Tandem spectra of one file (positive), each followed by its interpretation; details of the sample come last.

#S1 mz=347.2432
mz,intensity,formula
67.055,156,C5H7+
69.070,83,C5H9+
81.070,290,C6H9+
93.070,185,C7H9+
95.086,413,C7H11+
105.070,63,C8H9+
107.086,159,C8H11+
109.101,248,C8H13+
119.086,160,C9H11+
121.101,212,C9H13+
123.117,85,C9H15+
131.086,88,C10H11+
133.102,125,C10H13+
135.117,88,C10H15+
163.112,70,C11H15O+
216.047,191,
239.179,72,
247.205,88,C17H27O+
257.191,187,C18H25O+ loss of H10O5
265.215,94,
275.200,702,C18H27O2+ loss of H8O4
293.211,999,C18H29O3+ loss of 3 H2O
Call: Likely formula C18H34O6 ([M+H]+, ion C18H35O6+). Class: Fatty Acyls. RT = 258 s.
Possible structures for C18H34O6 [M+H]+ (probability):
Phloionic acid, O=C(O)CCCCCCCC(O)C(O)CCCCCCCC(=O)O: 0.30
not listed: 0.70

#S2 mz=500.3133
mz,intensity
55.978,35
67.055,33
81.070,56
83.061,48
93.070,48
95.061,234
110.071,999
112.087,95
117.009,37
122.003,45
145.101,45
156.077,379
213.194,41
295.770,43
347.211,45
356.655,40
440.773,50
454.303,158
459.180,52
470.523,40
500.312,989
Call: By mass alone: 110.071 C5H8N3+, 95.061 C5H7N2+, 81.070 C6H9+. RT = 259 s

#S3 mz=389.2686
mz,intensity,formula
81.070,148,C6H9+
93.070,139,C7H9+
95.086,243,C7H11+
107.086,161,C8H11+
109.065,178,C7H9O+
109.101,126,C8H13+
119.085,153,C9H11+
121.101,145,C9H13+
123.081,128,C8H11O+
133.102,177,C10H13+
147.117,151,C11H15+
157.101,148,C12H13+
159.117,209,C12H15+
185.133,79,C14H17+
199.148,137,C15H19+
229.159,81,C16H21O+
317.226,130,C24H29+ loss of H8O4
335.238,379,C24H31O+ loss of 3 H2O
353.248,999,C24H33O2+ loss of 2 H2O
371.258,755,C24H35O3+ loss of H2O
372.259,135,
389.273,381,C24H37O4+ precursor
Call: [M+H-2H2O]+ of C24H40O6; probably CC(CCC(=O)O)C1CCC2C3C(O)C(O)C4CC(O)CCC4(C)C3CC(O)C12C or a near isomer. Class: Steroids and steroid derivatives. RT = 260 s.
Possible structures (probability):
3beta,7alpha,12alpha-Trihydroxychol-5-en-24-oic Acid, CC(CCC(=O)O)C1CCC2C3C(O)C=C4CC(O)CCC4(C)C3CC(O)C12C as [M+H-H2O]+: 0.11
CC(CCC(=O)O)C1CCC2C3C(O)C(O)C4CC(O)CCC4(C)C3CC(O)C12C as [M+H-2H2O]+: 0.05
CC(CCC(=O)O)C1CCC2C3C(=O)C(O)C4CC(O)CCC4(C)C3CCC12C as [M+H-H2O]+: 0.04
not listed: 0.80

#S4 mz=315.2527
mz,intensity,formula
67.055,256,C5H7+
69.070,164,C5H9+
81.070,644,C6H9+
83.086,74,C6H11+
93.070,84,C7H9+
95.086,603,C7H11+
97.101,80,C7H13+
105.033,76,C7H5O+
107.085,85,C8H11+
109.101,479,C8H13+
119.085,84,C9H11+
121.101,245,C9H13+
123.117,220,C9H15+
135.117,229,C10H15+
137.133,171,C10H17+
147.117,178,C11H15+
149.060,506,
149.133,77,C11H17+
243.212,141,C18H27+ loss of H8O4
261.221,190,C18H29O+ loss of 3 H2O
279.232,999,C18H31O2+ loss of 2 H2O
297.242,77,C18H33O3+ loss of H2O
Call: Tentatively the lipid FA 18:1;O2 (C18H34O4, [M+H]+). RT = 261 s

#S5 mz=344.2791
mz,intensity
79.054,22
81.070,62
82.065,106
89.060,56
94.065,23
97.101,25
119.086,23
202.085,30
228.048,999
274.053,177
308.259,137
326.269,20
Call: Composition C19H38NO4+; not identified further. Much of the strong signal is not assigned to this ion. RT = 262 s

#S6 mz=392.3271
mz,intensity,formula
71.086,39,C5H11+
81.070,35,C6H9+
93.070,38,C7H9+
95.061,63,C5H7N2+
107.086,47,C8H11+
133.101,41,C10H13+
147.117,38,C11H15+
149.024,201,
150.027,36,
159.117,36,C12H15+
161.133,41,C12H17+
345.290,110,C22H37N2O+ loss of CH5NO
355.264,122,
356.267,66,
357.291,118,C23H37N2O+ loss of H2O + NH3
363.301,340,C22H39N2O2+ loss of CH3N
364.304,50,
373.275,46,
374.277,39,
374.318,42,C23H40N3O+ loss of H2O
375.301,246,C23H39N2O2+ loss of NH3
392.328,999,C23H42N3O2+ precursor
Call: Best ion formula, uncertain: C23H42N3O2+. RT = 262 s

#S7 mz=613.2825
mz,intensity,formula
95.086,20,
126.022,352,C2H8NO3S+
133.102,31,
159.117,42,C12H15+
180.102,133,C10H14NO2+
208.064,108,C7H14NO4S+
209.132,145,
213.165,29,
227.142,121,C16H19O+
227.180,37,
241.195,39,
319.243,245,
320.243,23,
337.253,403,
338.254,38,
462.268,999,C22H40NO9+
463.272,141,
480.279,308,C22H42NO10+
498.289,157,
499.287,31,
500.202,20,
516.299,32,
Call: Tentatively 3-Sulfocholyltaurine, CC(CCC(=O)NCCS(=O)(=O)O)C1CCC2C3C(O)CC4CC(OS(=O)(=O)O)CCC4(C)C3CC(O)C12C or a related isomer (C26H45NO10S2, [M+NH4]+). Class: Steroids and steroid derivatives. RT = 263 s.
Possible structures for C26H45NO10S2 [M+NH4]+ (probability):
3-Sulfocholyltaurine, CC(CCC(=O)NCCS(=O)(=O)O)C1CCC2C3C(O)CC4CC(OS(=O)(=O)O)CCC4(C)C3CC(O)C12C: 0.28
CC(CCC(=O)NCCS(=O)(=O)O)C1CCC2C3C(OS(=O)(=O)O)CC4CC(O)CCC4(C)C3CC(O)C12C: 0.14
CC(CCC(=O)NCCS(=O)(=O)O)C1CCC2C3C(O)CC4CC(O)CCC4(C)C3CC(OS(=O)(=O)O)C12C (in silico): 0.03
not listed: 0.55

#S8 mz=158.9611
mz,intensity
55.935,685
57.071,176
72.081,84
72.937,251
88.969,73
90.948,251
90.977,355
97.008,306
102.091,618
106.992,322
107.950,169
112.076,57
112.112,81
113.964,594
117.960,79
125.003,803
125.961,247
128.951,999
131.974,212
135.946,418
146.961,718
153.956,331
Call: Reads as inorganic or metal-containing ion. RT = 263 s

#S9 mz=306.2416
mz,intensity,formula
60.935,36,
69.071,41,C5H9+
80.050,257,C5H6N+
81.070,150,C6H9+
83.086,62,C6H11+
90.977,38,
95.049,40,C6H7O+
107.085,59,C8H11+
109.102,50,C8H13+
123.117,50,C9H15+
147.045,53,C9H7O2+
147.117,40,C11H15+
180.102,221,C10H14NO2+
189.894,44,
198.014,40,
233.243,42,
306.242,999,C19H32NO2+ precursor
Call: Composition C19H32NO2+; not identified further. This scan alone may not settle the call. RT = 264 s.
Possible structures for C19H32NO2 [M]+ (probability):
14-pyridin-1-ium-1-yltetradecanoic acid, O=C(O)CCCCCCCCCCCCC[n+]1ccccc1: 0.22
not listed: 0.78

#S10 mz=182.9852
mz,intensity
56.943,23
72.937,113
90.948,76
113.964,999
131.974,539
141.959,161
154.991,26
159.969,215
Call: Reads as inorganic or metal-containing ion. RT = 264 s

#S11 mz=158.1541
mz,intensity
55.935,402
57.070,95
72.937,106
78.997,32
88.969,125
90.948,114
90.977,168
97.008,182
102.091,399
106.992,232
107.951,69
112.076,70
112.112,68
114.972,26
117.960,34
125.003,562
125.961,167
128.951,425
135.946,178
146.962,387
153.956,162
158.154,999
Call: Likely formula C9H19NO ([M+H]+, ion C9H20NO+). Much of the strong signal is not assigned to this ion. RT = 264 s

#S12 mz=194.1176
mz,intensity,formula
58.066,152,C3H8N+
89.060,26,
107.049,25,C7H7O+ loss of C4H9NO
135.044,508,C8H7O2+ loss of C3H9N
135.080,10,
136.047,12,
194.118,999,C11H16NO2+ precursor
Call: [M]+ of C11H16NO2; best candidate, uncertain: (4-carboxyphenyl)methyl-trimethylazanium, C[N+](C)(C)Cc1ccc(C(=O)O)cc1. RT = 266 s.
Possible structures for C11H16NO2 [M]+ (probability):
(4-carboxyphenyl)methyl-trimethylazanium, C[N+](C)(C)Cc1ccc(C(=O)O)cc1: 0.58
(3-carboxyphenyl)methyl-trimethylazanium, C[N+](C)(C)Cc1cccc(C(=O)O)c1: 0.06
not listed: 0.36

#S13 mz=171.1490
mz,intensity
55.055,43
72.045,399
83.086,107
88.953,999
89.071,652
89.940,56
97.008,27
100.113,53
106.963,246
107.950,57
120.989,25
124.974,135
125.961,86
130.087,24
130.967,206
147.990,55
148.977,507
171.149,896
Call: Likely formula C9H18N2O ([M+H]+, ion C9H19N2O+). Much of the strong signal is not assigned to this ion. RT = 266 s

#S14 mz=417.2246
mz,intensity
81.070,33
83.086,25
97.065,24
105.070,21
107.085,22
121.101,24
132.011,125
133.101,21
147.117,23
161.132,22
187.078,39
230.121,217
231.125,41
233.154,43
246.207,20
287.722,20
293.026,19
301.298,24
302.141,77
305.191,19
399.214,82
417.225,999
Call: Composition C22H34NaO6+; not identified further. This scan alone may not settle the call. RT = 269 s

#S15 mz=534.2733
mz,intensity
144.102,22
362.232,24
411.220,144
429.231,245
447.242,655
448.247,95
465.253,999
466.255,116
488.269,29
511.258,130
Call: Ranked ion formulas (unconfirmed): C25H44NO9S+ (score 0.41, explains 82%). RT = 269 s

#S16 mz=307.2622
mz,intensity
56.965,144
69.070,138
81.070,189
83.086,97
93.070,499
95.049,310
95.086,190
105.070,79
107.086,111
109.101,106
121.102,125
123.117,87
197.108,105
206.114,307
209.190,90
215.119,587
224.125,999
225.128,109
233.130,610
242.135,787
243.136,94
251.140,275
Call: Best ion formula, uncertain: C20H35O2+. Much of the strong signal is not assigned to this ion. RT = 272 s

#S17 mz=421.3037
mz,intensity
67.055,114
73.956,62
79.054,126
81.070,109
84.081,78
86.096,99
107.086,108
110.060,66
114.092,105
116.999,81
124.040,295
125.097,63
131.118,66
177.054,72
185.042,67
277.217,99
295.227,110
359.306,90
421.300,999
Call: By mass alone: 125.097 C8H13O+, 124.040 C6H6NO2+, 114.092 C6H12NO+, 107.086 C8H11+, 86.096 C5H12N+, 84.081 C5H10N+, 81.070 C6H9+, 79.054 C6H7+, 67.055 C5H7+. RT = 272 s

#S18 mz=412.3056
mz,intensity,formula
81.070,32,
95.086,28,
107.085,31,
119.086,27,
159.117,51,C12H15+
161.133,29,
171.117,44,C13H15+
173.133,26,
199.148,44,C15H19+
213.128,42,C15H17O+
213.163,54,
231.138,50,
279.211,31,
281.225,78,
305.226,41,
323.237,107,C23H31O+ loss of H11NO4
341.248,999,C23H33O2+ loss of H9NO3
342.251,130,
359.258,292,C23H35O3+ loss of 2 H2O + NH3
360.261,40,
Call: [M+NH4]+ of C23H38O5; best candidate, uncertain: Norcholic acid, CC(CC(=O)O)C1CCC2C3C(O)CC4CC(O)CCC4(C)C3CC(O)C12C. Class: Steroids and steroid derivatives. RT = 273 s.
Possible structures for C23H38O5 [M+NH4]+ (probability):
Norcholic acid, CC(CC(=O)O)C1CCC2C3C(O)CC4CC(O)CCC4(C)C3CC(O)C12C: 0.53
CC(CCC(=O)O)C1CCC2C1C(O)CC1C2C(O)CC2CC(O)CCC21C: 0.08
CC(CCC(=O)O)C1CCC2C3C(O)CC4CC(O)CCC4C3CC(O)C12C: 0.05
Noravicholic acid, CC(CC(=O)O)C1C(O)CC2C3C(O)CC4CC(O)CCC4(C)C3CCC21C: 0.04
CC(CCC(=O)O)C1C(O)CC2C1CCC1C2C(O)CC2CC(O)CCC21C: 0.04
not listed: 0.26

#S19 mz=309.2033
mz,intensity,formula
57.070,22,C4H9+
67.055,21,C5H7+
81.070,111,C6H9+
93.070,41,C7H9+
95.085,103,C7H11+
97.101,42,C7H13+
109.101,54,C8H13+
119.131,26,
121.101,61,C9H13+
149.132,27,C11H17+
226.125,27,
291.194,51,C16H28NaO3+ loss of H2O
309.203,999,C16H30NaO4+ precursor
Call: Likely formula C16H30O4 ([M+Na]+, ion C16H30NaO4+). RT = 273 s

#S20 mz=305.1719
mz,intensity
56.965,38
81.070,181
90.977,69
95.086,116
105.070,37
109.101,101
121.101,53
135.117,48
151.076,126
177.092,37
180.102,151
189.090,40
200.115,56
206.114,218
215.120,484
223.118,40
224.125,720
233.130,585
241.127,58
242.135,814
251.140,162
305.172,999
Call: Best ion formula, uncertain: C16H26NaO4+. Another ion of the same compound would help confirm this. Much of the strong signal is not assigned to this ion. RT = 275 s

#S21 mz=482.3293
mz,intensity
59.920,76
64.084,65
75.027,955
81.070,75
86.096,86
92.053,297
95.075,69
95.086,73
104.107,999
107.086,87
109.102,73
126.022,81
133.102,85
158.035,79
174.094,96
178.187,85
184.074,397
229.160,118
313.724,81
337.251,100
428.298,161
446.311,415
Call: Ranked ion formulas (unconfirmed): C27H48NO4S+ (score 0.86, explains 82%). The first would be C27H47NO4S as [M+H]+. Under C27H48NO4S+: fragments: 446.311 C27H44NO2S+, 428.298 C27H42NOS+, 337.251 C24H33O+, 174.094 C8H16NOS+, 133.102 C10H13+, 126.022 C2H8NO3S+, 109.102 C8H13+, 107.086 C8H11+, 104.107 C5H14NO+, 95.086 C7H11+, 92.053 C3H10NS+, 86.096 C5H12N+, 81.070 C6H9+, 75.027 C3H7S+. Mass differences fit 3 H2O to 428.298. RT = 275 s

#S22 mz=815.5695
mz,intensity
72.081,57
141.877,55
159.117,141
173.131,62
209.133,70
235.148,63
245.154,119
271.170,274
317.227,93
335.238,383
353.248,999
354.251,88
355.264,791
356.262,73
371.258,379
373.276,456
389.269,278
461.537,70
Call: By mass alone: 159.117 C12H15+, 72.081 C4H10N+. RT = 276 s
